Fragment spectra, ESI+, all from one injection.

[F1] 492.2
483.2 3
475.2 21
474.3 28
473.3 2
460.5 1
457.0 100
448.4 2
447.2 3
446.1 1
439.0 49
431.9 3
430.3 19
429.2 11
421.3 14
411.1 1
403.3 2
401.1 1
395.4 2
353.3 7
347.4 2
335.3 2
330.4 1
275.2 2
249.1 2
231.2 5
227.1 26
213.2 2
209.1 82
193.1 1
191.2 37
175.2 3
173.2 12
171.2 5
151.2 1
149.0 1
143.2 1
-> Tentative composition C22H38NO11+. This spectrum alone may not be enough to confirm it. RT = 22.6 min Collision energy 35.

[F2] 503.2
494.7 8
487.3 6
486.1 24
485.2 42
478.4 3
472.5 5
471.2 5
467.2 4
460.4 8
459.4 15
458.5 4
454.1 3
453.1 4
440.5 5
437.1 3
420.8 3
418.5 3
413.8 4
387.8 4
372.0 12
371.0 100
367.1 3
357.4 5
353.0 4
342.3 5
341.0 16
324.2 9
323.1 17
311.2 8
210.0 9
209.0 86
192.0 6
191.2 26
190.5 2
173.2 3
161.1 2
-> Tentative composition C24H39O11+. This spectrum alone may not be enough to confirm it. RT = 22.6 min Collision energy 35.

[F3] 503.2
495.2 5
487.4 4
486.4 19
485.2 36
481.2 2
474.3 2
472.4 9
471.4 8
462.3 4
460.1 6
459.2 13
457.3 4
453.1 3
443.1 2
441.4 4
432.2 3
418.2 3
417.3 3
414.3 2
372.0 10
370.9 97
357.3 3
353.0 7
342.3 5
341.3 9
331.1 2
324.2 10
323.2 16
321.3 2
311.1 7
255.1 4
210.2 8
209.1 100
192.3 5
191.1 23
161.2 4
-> Tentative composition C24H39O11+. This spectrum alone may not be enough to confirm it. RT = 22.7 min Collision energy 35.

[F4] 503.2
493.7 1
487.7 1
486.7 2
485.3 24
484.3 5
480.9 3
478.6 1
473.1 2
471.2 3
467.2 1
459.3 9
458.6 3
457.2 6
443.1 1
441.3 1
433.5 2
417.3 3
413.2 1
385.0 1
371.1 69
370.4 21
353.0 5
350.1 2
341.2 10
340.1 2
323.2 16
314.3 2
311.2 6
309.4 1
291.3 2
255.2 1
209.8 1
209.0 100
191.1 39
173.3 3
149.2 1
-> Tentative composition C24H39O11+. This spectrum alone may not be enough to confirm it. RT = 22.8 min Collision energy 35.

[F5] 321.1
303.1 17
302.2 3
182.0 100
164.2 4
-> Tentative composition C16H21N2O5+. This spectrum alone may not be enough to confirm it. RT = 22.9 min Collision energy 35.

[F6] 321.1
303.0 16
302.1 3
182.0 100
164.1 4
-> Tentative composition C16H21N2O5+. This spectrum alone may not be enough to confirm it. RT = 22.9 min Collision energy 35.

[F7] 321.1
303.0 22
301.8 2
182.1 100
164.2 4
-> Tentative composition C16H21N2O5+. This spectrum alone may not be enough to confirm it. RT = 23.0 min Collision energy 35.

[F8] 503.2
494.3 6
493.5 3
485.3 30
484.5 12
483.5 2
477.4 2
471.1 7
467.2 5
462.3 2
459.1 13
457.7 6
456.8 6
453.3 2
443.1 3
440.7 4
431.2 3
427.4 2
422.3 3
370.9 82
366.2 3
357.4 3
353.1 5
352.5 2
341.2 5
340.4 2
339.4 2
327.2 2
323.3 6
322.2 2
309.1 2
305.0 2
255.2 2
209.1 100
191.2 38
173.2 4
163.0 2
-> Tentative composition C24H39O11+. This spectrum alone may not be enough to confirm it. RT = 23.0 min Collision energy 35.

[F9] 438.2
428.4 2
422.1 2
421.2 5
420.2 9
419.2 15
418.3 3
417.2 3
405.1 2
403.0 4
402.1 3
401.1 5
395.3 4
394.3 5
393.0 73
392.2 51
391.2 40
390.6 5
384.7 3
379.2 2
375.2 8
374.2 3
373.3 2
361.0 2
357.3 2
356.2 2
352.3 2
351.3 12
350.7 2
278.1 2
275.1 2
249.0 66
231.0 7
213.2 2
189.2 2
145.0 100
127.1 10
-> Tentative composition C20H32N5O6+. This spectrum alone may not be enough to confirm it. RT = 23.2 min Collision energy 35.

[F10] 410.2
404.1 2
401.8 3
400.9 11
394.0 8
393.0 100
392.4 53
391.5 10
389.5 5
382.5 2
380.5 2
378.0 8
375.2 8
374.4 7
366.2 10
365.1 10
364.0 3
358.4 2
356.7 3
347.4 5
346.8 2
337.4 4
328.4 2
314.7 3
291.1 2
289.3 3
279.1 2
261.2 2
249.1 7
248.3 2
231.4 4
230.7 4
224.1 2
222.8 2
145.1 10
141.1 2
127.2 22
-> Tentative composition C16H29N5NaO6+. This spectrum alone may not be enough to confirm it. RT = 23.3 min Collision energy 35.

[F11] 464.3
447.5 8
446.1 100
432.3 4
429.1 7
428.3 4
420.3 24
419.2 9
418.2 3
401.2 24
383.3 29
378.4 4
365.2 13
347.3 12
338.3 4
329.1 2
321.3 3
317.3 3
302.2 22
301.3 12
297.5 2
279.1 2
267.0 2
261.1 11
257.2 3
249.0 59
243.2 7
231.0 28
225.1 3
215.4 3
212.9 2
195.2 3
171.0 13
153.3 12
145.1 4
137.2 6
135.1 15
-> Tentative composition C21H38NO10+. This spectrum alone may not be enough to confirm it. RT = 24.0 min Collision energy 35.

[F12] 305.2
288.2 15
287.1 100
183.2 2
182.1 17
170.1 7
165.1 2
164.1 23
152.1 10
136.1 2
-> Tentative composition C16H21N2O4+. This spectrum alone may not be enough to confirm it. RT = 24.0 min Collision energy 35.

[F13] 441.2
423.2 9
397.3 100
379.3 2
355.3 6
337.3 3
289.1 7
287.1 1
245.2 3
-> Tentative composition C19H30NaO10+. This spectrum alone may not be enough to confirm it. RT = 24.0 min Collision energy 35.

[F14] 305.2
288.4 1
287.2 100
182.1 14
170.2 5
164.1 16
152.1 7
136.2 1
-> Tentative composition C16H21N2O4+. This spectrum alone may not be enough to confirm it. RT = 24.1 min Collision energy 35.

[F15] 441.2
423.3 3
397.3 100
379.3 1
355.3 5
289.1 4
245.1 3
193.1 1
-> Tentative composition C19H30NaO10+. This spectrum alone may not be enough to confirm it. RT = 24.2 min Collision energy 35.

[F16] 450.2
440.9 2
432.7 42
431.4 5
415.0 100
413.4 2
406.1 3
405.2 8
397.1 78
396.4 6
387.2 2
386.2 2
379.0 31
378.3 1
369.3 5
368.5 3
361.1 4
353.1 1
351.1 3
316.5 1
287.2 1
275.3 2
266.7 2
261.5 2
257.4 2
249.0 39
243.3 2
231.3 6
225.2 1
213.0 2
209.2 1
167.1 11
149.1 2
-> Tentative composition C19H32NO11+. This spectrum alone may not be enough to confirm it. RT = 24.3 min Collision energy 35.

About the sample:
Listed for the study as a whole: Medicago truncatula, blank sample
Instrument: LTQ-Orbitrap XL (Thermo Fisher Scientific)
Sample metadata: organism: Medicago truncatula; treatment: Unlabeled; tissue: shoot; cultivar: Jemalong A17
Title: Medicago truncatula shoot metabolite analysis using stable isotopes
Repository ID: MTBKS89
